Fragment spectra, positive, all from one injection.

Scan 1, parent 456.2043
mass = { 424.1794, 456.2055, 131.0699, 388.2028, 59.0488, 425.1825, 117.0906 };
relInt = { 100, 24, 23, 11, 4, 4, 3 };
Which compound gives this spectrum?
Neutral losses: CH4O to 424.1794. Fragments with one fitting formula: 131.0699 C6H11O3+. Ranked ion formulas (unconfirmed): C22H36NO5P2+ 0.19. Observed at 672 s.

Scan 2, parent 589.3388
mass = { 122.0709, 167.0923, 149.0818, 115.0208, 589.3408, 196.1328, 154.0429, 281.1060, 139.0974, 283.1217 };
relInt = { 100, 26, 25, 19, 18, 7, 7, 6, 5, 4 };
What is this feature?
Tentative composition C31H49N4O5S+. Confidence 0.51. Observed at 684 s.
Peak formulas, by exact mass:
- 115.0208 C5H7OS+
- 122.0709 C6H8N3+
- 139.0974 C6H11N4+
- 149.0818 C7H9N4+
- 154.0429 C6H8N3S+
- 167.0923 C7H11N4O+
- 196.1328 C11H18NO2+
- 589.3408 C31H49N4O5S+ precursor

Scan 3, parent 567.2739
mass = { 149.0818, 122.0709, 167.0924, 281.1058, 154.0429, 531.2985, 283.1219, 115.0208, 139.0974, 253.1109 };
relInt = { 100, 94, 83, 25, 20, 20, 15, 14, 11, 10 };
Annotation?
Neutral losses: HCl to 531.2985. Fragments with one fitting formula: 167.0924 C7H11N4O+, 149.0818 C7H9N4+, 139.0974 C6H11N4+, 122.0709 C6H8N3+. Observed at 681 s.

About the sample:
Source given for the study: environmental samples
Instrument: LTQ Orbitrap Elite
Sample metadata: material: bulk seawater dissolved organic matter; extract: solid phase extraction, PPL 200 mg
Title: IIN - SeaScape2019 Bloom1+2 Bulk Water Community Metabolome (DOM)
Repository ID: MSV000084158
